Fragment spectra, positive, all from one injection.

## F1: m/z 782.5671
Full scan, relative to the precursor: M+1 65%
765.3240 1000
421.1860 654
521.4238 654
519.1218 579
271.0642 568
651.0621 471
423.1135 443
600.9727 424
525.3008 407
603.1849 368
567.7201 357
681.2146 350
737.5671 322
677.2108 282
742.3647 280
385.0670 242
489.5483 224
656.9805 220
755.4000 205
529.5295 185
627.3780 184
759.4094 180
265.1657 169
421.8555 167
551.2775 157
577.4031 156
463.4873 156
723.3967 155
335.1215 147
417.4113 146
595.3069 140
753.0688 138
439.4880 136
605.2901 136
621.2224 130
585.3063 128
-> Best ion formula, uncertain: C44H81NO8P+. This scan alone may not settle the call. Some main peaks are unassigned, so the spectrum may be mixed. RT 4661 s. Collision energy 35.

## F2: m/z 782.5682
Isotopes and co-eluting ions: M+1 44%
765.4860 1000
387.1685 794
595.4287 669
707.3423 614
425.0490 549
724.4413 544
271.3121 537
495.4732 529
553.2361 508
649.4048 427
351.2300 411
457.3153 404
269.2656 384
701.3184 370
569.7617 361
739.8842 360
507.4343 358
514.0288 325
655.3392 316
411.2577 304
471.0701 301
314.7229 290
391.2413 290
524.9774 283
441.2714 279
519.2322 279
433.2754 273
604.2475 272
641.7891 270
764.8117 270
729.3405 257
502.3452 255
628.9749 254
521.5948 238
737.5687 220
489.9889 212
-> Best ion formula, uncertain: C44H81NO8P+. Some main peaks are unassigned, so the spectrum may be mixed. RT 4730 s. Collision energy 35.

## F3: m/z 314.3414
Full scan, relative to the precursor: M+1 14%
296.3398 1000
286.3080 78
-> Best ion formula, uncertain: C20H44NO+. Some main peaks are unassigned, so the spectrum may be mixed. RT 4731 s. Collision energy 35.

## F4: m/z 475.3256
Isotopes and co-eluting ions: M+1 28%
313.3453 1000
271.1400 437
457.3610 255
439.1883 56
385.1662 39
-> Candidate ion formulas, none certain: C25H47O8+ (score 0.60, explains 47%). The first would be C25H46O8 as [M+H]+. Under C25H47O8+: main product ions: 313.3453 C21H45O+, 271.1400 C10H23O8+. RT 4760 s. Collision energy 35.

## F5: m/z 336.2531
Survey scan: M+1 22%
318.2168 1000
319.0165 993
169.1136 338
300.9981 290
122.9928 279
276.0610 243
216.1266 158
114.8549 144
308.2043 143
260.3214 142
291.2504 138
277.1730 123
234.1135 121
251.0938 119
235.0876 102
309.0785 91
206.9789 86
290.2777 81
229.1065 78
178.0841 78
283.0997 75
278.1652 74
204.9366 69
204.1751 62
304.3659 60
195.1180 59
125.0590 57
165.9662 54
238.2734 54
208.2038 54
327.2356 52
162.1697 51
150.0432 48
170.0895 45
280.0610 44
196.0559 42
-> Best ion formula, uncertain: C20H34NO3+. Some main peaks are unassigned, so the spectrum may be mixed. RT 4769 s. Collision energy 35.

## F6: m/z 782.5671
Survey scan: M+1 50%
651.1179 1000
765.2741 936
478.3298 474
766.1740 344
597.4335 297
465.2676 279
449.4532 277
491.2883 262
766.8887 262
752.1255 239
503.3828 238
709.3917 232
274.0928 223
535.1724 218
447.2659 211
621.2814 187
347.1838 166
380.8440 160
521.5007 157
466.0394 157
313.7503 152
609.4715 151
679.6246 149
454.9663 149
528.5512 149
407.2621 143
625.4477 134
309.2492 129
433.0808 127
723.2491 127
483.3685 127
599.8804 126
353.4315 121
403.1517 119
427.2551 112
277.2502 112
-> Best ion formula, uncertain: C44H81NO8P+. This scan alone may not settle the call. Some main peaks are unassigned, so the spectrum may be mixed. RT 4781 s. Collision energy 35.

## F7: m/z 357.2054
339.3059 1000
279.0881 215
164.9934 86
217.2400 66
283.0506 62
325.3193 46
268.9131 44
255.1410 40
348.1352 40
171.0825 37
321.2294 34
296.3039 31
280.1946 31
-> Best ion formula, uncertain: C22H29O4+. Another ion of the same compound would help confirm this. Some main peaks are unassigned, so the spectrum may be mixed. The spectrum may be mixed. RT 4795 s. Collision energy 35.

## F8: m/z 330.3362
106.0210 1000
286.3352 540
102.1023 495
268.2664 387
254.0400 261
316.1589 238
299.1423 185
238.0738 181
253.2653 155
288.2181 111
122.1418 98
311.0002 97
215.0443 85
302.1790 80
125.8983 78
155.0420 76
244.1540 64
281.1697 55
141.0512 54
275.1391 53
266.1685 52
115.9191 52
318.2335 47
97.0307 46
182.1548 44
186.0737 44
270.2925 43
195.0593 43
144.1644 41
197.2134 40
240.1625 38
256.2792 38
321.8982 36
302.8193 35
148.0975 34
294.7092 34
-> Best ion formula, uncertain: C20H44NO2+. Some main peaks are unassigned, so the spectrum may be mixed. RT 4797 s. Collision energy 35.

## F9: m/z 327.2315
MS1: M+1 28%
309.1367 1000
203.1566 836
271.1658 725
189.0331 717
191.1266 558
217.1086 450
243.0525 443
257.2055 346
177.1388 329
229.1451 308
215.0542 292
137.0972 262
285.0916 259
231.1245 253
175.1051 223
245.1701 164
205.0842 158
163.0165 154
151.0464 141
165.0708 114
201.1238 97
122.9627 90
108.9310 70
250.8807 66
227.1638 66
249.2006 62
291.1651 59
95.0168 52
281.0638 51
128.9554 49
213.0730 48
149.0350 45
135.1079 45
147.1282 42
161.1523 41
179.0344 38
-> Best ion formula, uncertain: C22H31O2+. This scan alone may not settle the call. Some main peaks are unassigned, so the spectrum may be mixed. RT 4859 s. Collision energy 35.

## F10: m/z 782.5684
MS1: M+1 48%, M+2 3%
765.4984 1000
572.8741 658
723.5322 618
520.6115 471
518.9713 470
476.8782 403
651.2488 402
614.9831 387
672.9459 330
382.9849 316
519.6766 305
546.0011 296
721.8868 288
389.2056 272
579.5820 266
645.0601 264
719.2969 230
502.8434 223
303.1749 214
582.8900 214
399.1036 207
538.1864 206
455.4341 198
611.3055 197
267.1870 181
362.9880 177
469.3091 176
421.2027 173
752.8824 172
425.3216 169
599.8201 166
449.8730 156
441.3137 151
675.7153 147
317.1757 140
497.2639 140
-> Best ion formula, uncertain: C44H81NO8P+. Some main peaks are unassigned, so the spectrum may be mixed. RT 4873 s. Collision energy 35.

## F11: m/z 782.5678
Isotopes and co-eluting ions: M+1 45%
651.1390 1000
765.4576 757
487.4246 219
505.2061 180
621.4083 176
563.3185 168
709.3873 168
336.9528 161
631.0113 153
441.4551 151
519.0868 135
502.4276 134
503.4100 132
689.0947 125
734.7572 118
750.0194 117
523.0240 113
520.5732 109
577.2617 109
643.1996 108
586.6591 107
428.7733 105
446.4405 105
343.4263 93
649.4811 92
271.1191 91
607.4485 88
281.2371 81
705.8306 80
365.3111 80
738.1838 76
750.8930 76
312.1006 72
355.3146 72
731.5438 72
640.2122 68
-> Best ion formula, uncertain: C44H81NO8P+. Some main peaks are unassigned, so the spectrum may be mixed. RT 4924 s. Collision energy 35.

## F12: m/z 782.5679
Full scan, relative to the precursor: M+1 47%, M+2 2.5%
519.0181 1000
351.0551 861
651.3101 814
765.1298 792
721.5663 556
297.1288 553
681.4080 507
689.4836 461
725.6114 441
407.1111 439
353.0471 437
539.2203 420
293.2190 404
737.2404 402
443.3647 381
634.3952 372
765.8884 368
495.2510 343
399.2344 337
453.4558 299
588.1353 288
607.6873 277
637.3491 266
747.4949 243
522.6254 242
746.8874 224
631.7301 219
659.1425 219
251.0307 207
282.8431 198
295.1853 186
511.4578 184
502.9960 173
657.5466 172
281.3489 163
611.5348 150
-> Best ion formula, uncertain: C44H81NO8P+. This scan alone may not settle the call. Some main peaks are unassigned, so the spectrum may be mixed. RT 4970 s. Collision energy 35.

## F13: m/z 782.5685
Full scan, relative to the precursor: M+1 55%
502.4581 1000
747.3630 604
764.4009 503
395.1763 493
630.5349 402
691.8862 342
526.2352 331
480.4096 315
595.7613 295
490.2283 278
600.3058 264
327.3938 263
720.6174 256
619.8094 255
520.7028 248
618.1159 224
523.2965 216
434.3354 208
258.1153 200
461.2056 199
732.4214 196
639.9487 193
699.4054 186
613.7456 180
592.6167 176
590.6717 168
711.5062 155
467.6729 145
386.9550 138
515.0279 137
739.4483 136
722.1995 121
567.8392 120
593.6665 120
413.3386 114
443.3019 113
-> Best ion formula, uncertain: C44H81NO8P+. Some main peaks are unassigned, so the spectrum may be mixed. RT 5009 s. Collision energy 35.

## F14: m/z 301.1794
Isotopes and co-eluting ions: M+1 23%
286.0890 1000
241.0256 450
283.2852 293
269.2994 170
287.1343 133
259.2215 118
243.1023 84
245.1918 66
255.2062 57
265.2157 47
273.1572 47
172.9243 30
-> Best ion formula, uncertain: C19H25O3+. Some main peaks are unassigned, so the spectrum may be mixed. RT 5018 s. Collision energy 35.

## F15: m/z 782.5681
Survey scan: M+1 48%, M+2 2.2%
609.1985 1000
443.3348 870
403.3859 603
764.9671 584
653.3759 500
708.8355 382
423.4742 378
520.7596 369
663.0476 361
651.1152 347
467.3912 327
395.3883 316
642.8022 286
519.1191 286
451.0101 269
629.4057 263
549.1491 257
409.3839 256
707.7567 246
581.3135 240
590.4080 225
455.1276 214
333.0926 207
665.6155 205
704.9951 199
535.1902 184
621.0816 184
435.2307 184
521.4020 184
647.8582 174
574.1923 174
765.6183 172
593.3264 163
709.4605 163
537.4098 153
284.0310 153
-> Best ion formula, uncertain: C44H81NO8P+. This scan alone may not settle the call. Some main peaks are unassigned, so the spectrum may be mixed. RT 5053 s. Collision energy 35.

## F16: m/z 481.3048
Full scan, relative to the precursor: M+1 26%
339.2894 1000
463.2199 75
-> Candidate ion formulas, none certain: C29H41N2O4+ (score 0.10, explains 56%). RT 5056 s. Collision energy 35.

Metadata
Listed for the study as a whole: Petroselinum crispum, blank sample
Instrument: LTQ-FT (Thermo Fisher Scientific)
Sample metadata: treatment: greenhouse grown, 15N labeled; tissue: shoot; cultivar: Paramount; organism: Petroselinum crispum
Data set: LC-MS analysis of parsley
Repository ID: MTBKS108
